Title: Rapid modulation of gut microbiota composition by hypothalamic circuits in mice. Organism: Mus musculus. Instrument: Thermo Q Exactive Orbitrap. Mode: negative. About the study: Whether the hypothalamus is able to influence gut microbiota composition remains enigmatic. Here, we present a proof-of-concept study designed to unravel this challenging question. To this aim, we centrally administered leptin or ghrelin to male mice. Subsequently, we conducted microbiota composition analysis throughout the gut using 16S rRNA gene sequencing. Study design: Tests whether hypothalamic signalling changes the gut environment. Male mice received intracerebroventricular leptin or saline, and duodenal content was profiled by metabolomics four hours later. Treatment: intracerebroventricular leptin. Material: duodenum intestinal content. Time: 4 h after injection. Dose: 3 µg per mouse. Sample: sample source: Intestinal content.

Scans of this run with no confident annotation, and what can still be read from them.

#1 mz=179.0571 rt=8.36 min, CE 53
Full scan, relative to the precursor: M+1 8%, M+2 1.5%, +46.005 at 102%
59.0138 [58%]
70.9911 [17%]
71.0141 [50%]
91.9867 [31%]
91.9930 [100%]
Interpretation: Ion formula probably C6H11O6-. Some main peaks are unassigned, so the spectrum may be mixed.

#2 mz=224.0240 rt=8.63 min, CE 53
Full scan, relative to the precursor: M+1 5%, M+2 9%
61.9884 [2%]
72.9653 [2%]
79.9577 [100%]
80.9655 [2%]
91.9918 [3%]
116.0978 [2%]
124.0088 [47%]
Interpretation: Likely calcium adduct ion: CaC8H10NO4-. (p = 0.66)

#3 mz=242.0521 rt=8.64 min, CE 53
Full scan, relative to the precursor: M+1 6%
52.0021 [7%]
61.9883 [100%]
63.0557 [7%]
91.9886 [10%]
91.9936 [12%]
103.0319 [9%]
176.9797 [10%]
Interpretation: Ranked ion formulas (unconfirmed): C6H12NO9- 0.11. Neutral losses: C6H12O6 to 61.9883.

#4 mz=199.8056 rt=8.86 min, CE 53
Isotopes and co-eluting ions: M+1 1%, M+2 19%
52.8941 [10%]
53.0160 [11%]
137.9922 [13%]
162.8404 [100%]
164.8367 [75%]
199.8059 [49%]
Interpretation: Likely inorganic or metal-containing ion. (p = 0.65)

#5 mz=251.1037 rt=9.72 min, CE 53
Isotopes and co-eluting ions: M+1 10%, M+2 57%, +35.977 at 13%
51.0544 [11%]
73.0410 [100%] "C2H5N2O-"
91.9913 [24%]
119.8481 [13%]
251.1051 [40%] "C12H15N2O4- precursor"
Interpretation: Ion formula probably C12H15N2O4-. A better scan would help confirm this. (p = 0.71).
Chance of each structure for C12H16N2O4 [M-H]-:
  Ser-phe, NC(CO)C(=O)NC(Cc1ccccc1)C(=O)O 10%
  something else 90%

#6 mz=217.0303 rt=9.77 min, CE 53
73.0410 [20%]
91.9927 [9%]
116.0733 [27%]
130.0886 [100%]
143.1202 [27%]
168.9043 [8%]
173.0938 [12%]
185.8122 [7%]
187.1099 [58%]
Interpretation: By mass alone: 73.0410 C2H5N2O-. The spectrum may be mixed.

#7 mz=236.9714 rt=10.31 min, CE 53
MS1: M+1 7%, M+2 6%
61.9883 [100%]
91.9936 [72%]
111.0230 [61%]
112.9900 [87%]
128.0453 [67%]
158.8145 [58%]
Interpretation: Ion formula probably C6H5O8S-. This ion alone may not settle the call. Some main peaks are unassigned, so the spectrum may be mixed.

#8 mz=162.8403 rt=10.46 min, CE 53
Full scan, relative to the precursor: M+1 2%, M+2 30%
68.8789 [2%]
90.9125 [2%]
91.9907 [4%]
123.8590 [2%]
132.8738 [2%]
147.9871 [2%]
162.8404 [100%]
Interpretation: Likely inorganic or metal-containing ion. (p = 0.65)

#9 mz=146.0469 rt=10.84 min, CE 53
61.9885 [100%]
74.0247 [18%] "C2H4NO2-"
82.9212 [13%]
91.9902 [18%]
101.8491 [15%]
128.0941 [14%]
Interpretation: Ion formula probably C5H8NO4-. (p = 0.54) The spectrum may be mixed.

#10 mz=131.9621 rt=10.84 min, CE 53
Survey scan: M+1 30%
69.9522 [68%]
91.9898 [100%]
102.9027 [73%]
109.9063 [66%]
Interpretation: Likely inorganic or metal-containing ion. (p = 0.65)

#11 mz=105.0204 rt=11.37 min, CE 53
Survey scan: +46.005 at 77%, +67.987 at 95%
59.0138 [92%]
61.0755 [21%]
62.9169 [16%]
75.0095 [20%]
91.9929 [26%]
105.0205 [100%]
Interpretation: Neutral losses: CH2O to 75.0095. By mass alone: 59.0138 C2H3O2-.

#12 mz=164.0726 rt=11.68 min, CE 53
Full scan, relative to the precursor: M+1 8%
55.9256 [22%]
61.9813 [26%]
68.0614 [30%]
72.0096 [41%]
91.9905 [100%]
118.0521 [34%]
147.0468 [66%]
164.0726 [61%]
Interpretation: Neutral losses: NH3 to 147.0468. By mass alone: 72.0096 C2H2NO2-.

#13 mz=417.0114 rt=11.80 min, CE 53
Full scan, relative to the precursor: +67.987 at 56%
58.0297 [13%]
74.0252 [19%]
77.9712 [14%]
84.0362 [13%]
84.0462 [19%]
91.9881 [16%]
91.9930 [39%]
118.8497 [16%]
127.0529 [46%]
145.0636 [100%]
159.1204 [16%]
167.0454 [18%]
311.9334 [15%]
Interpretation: By mass alone: 74.0252 C2H4NO2-, 58.0297 C2H4NO-. Commonly read as 74.0252 (glycinate), though other structures fit.

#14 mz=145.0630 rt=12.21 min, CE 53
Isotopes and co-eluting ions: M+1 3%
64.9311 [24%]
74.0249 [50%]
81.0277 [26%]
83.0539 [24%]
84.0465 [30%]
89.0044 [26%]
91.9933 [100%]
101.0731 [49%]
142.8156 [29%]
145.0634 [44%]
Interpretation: Neutral losses: CO2 to 101.0731. By mass alone: 74.0249 C2H4NO2-. Commonly read as 74.0249 (glycinate), though other structures fit.

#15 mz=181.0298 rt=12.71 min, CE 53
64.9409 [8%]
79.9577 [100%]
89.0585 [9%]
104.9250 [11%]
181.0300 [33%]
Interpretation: Likely inorganic or metal-containing ion. (p = 0.65)
